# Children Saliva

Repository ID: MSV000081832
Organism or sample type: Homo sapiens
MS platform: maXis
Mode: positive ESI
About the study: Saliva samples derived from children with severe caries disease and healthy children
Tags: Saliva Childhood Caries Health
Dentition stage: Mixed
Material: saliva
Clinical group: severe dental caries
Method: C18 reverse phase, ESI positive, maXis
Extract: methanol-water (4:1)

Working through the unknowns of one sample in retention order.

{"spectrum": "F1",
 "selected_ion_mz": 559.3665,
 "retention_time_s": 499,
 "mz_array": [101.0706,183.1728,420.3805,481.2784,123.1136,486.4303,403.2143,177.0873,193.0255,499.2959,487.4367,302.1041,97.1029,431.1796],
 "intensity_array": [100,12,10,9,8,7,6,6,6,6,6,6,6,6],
 "ann": ["C4H9N2O+","","","","","","C22H32N2O3P+","","","C30H44O4P+ (C2H8N2 lost)","","","",""]}
Result: Best ion formula, uncertain: C32H52N2O4P+. This ion alone may not settle the call.

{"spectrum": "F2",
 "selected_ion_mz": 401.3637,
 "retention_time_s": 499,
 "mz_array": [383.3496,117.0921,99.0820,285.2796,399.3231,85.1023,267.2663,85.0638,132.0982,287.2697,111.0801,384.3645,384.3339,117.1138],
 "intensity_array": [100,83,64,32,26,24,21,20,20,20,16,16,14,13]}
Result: Best ion formula, uncertain: C24H49O4+. This scan alone may not settle the call.

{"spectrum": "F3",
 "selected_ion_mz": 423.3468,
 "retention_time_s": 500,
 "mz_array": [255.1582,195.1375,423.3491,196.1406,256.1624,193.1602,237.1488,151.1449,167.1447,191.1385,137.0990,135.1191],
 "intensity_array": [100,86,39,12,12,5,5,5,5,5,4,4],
 "ann": ["C14H23O4+","C12H19O2+","precursor","","","","C14H21O3+","","","","",""]}
Result: C26H47O4+; most likely C26H46O4 as [M+H]+. No structure assigned.

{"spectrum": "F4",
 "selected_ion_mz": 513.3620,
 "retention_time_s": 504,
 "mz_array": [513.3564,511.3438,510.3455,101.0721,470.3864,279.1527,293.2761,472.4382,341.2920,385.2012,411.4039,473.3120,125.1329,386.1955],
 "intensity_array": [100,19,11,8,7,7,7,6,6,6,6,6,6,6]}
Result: Best ion formula, uncertain: C32H49O5+. This scan alone may not settle the call.

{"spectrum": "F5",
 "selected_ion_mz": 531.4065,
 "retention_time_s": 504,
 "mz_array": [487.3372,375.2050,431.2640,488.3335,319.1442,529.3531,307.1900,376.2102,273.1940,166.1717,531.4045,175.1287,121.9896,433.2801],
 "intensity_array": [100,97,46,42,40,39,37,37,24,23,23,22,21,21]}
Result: Best ion formula, uncertain: C33H55O5+. Much of the strong signal is not assigned to this ion.

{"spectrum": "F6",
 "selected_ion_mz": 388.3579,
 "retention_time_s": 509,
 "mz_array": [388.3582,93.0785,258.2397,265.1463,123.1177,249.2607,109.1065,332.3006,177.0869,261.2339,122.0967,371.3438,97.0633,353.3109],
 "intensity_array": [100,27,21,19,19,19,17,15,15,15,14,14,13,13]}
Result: Best ion formula, uncertain: C26H46NO+. This scan alone may not settle the call. Much of the strong signal is not assigned to this ion.

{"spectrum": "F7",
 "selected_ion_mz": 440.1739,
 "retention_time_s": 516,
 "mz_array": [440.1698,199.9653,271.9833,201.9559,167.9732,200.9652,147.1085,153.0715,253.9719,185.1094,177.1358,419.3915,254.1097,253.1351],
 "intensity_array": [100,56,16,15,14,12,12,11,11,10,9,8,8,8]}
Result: No annotation.

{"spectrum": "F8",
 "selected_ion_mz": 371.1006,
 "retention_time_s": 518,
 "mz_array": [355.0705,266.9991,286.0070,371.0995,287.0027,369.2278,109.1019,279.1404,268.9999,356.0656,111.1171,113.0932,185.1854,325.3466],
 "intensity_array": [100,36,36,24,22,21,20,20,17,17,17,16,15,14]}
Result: Small ions: 111.1171 C8H15+, 109.1019 C8H13+.

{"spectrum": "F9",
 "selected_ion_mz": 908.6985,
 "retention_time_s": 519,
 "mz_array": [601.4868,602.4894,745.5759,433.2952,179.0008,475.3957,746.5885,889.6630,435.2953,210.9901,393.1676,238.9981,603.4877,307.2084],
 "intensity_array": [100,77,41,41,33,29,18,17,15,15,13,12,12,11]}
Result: Unassigned.

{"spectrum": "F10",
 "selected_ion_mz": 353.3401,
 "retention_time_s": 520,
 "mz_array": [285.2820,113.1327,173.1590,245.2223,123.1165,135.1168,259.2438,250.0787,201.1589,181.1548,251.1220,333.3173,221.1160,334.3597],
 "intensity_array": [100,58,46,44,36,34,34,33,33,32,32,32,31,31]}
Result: Small ions: 135.1168 C10H15+, 123.1165 C9H15+, 113.1327 C8H17+.

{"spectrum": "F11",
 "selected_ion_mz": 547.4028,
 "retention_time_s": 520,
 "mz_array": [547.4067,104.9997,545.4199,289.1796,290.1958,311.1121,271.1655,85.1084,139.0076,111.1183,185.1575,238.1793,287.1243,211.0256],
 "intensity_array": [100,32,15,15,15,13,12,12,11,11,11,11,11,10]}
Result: Best ion formula, uncertain: C30H59O6S+. This scan alone may not settle the call.

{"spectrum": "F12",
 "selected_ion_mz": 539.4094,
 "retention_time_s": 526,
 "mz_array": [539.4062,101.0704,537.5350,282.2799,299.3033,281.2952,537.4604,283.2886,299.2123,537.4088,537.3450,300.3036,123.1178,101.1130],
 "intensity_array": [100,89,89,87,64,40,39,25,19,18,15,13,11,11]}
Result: Best ion formula, uncertain: C33H56NaO4+. This ion alone may not settle the call. Much of the strong signal is not assigned to this ion.

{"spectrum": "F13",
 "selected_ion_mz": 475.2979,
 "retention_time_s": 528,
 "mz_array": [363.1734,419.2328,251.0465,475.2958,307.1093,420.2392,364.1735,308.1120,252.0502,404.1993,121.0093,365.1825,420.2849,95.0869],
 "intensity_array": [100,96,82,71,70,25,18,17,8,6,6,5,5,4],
 "ann": ["C20H28O4P+","C24H36O4P+ (C4H8 lost)","C12H12O4P+","precursor","C16H20O4P+","","","","","","","","",""]}
Result: C28H44O4P+; most likely C28H43O4P as [M+H]+. No structure assigned.
Possible structures for C28H43O4P [M+H]+ (probability): bis(2,4-ditert-butylphenyl) hydrogen phosphate, CC(C)(C)c1ccc(OP(=O)(O)Oc2ccc(C(C)(C)C)cc2C(C)(C)C)c(C(C)(C)C)c1 (30%); bis(2,6-ditert-butylphenyl) hydrogen phosphate, CC(C)(C)c1cccc(C(C)(C)C)c1OP(=O)(O)Oc1c(C(C)(C)C)cccc1C(C)(C)C (7%); CC(C)(C)CC(C)(C)c1ccc(OP(=O)(O)Oc2ccc(C(C)(C)CC(C)(C)C)cc2)cc1 (4%); bis(3,5-ditert-butylphenyl) hydrogen phosphate, CC(C)(C)c1cc(OP(=O)(O)Oc2cc(C(C)(C)C)cc(C(C)(C)C)c2)cc(C(C)(C)C)c1 (3%); other (56%)

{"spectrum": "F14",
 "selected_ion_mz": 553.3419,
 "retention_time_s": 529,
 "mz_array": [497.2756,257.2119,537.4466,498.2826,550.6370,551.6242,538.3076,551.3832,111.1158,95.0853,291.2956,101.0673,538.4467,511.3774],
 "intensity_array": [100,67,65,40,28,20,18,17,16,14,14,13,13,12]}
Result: Precursor loses C4H8 to 497.2756. Small ions: 111.1158 C8H15+, 95.0853 C7H11+.

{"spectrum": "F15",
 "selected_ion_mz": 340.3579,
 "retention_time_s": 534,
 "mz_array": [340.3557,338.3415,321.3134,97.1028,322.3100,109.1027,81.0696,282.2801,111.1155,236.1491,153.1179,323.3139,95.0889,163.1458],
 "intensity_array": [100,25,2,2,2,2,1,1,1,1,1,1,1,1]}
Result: Ion formula C22H46NO+; adduct and structure open.

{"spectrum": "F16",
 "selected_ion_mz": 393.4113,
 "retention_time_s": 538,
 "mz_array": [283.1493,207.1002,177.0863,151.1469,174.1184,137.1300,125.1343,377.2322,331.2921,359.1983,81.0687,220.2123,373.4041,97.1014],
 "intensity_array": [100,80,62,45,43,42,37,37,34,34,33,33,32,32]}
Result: Precursor loses HF to 373.4041. Small ions: 97.1014 C7H13+.

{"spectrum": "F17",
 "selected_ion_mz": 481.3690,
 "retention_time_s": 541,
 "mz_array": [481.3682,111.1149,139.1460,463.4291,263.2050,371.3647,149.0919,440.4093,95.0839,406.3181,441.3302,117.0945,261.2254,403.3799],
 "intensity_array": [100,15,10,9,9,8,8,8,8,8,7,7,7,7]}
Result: Best ion formula, uncertain: C27H54NaO3S+. This ion alone may not settle the call.

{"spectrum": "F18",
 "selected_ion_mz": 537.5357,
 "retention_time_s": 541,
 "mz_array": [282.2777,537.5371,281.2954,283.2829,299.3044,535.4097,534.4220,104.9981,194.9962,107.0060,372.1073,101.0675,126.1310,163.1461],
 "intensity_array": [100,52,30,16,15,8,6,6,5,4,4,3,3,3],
 "ann": ["C18H36NO+","precursor","C18H37N2+","","C18H39N2O+","","","","","","","","",""]}
Result: Tentatively N-[2-(hexadecanoylamino)ethyl]hexadecanamide, CCCCCCCCCCCCCCCC(=O)NCCNC(=O)CCCCCCCCCCCCCCC or a related isomer (C34H68N2O2, [M+H]+).
Possible structures for C34H68N2O2 [M+H]+ (probability): N-[2-(hexadecanoylamino)ethyl]hexadecanamide, CCCCCCCCCCCCCCCC(=O)NCCNC(=O)CCCCCCCCCCCCCCC (68%); other (32%)

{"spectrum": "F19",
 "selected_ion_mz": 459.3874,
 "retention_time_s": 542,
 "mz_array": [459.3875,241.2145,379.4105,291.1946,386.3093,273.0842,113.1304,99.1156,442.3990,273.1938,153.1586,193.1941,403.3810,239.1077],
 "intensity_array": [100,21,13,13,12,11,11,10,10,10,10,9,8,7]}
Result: Best ion formula, uncertain: C27H55O3S+. This scan alone may not settle the call.

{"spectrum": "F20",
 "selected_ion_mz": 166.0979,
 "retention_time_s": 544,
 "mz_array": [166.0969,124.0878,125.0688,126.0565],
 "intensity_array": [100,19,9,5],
 "ann": ["precursor","C6H10N3+ (C2H2O lost)","",""]}
Result: Best ion formula, uncertain: C8H12N3O+.

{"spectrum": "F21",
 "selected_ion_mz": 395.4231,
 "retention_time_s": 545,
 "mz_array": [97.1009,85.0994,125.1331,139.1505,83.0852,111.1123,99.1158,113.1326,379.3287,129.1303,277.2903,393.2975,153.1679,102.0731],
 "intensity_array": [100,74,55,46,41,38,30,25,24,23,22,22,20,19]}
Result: Best ion formula, uncertain: C27H55O+. This scan alone may not settle the call. Much of the strong signal is not assigned to this ion.

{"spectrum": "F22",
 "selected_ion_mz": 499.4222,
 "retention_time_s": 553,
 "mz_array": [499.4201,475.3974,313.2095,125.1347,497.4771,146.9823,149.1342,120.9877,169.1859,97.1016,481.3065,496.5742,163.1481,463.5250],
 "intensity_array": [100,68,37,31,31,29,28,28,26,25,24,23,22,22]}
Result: Small ions: 163.1481 C12H19+, 97.1016 C7H13+.

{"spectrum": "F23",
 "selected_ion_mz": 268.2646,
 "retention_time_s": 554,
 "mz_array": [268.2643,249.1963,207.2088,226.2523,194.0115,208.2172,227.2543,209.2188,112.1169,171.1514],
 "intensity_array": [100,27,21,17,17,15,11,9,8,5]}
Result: Best ion formula, uncertain: C17H34NO+. This scan alone may not settle the call.

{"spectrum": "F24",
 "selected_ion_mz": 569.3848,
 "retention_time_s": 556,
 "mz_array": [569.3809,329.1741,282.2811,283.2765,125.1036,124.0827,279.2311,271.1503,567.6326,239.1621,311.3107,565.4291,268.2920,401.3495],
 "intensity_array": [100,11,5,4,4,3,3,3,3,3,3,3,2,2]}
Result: Best ion formula, uncertain: C30H58NaO6S+. This ion alone may not settle the call.

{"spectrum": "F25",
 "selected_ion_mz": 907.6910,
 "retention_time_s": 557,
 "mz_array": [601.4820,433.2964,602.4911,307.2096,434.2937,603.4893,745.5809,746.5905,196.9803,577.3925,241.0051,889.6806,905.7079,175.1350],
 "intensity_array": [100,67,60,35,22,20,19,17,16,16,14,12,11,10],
 "ann": ["","","C34H69NO5P+","","","","","","","C33H56NO5P+•","","C52H94N2O7P+ (H2O lost)","",""]}
Result: Best ion formula, uncertain: C52H96N2O8P+.

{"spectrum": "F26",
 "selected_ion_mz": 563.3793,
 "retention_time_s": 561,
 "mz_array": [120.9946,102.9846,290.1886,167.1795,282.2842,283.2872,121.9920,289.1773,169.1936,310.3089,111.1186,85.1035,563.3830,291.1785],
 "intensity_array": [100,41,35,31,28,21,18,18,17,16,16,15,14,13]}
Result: Small ions: 167.1795 C12H23+.

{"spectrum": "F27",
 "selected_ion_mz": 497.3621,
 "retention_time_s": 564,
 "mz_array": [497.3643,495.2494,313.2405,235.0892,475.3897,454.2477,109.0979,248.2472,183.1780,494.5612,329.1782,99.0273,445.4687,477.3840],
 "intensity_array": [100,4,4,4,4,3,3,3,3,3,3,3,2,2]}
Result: Best ion formula, uncertain: C27H54NaO4S+. This ion alone may not settle the call.

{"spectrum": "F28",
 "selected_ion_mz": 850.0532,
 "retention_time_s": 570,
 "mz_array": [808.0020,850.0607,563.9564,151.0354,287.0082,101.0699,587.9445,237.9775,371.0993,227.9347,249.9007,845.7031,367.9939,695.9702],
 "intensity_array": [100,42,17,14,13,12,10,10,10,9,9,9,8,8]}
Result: Precursor loses C3H6 to 808.0020. Small ions: 101.0699 C4H9N2O+.

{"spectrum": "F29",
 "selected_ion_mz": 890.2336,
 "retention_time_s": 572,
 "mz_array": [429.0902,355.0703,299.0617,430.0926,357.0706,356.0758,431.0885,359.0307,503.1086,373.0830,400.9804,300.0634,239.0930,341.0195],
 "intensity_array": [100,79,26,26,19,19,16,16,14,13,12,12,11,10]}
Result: Likely siloxane background ion.
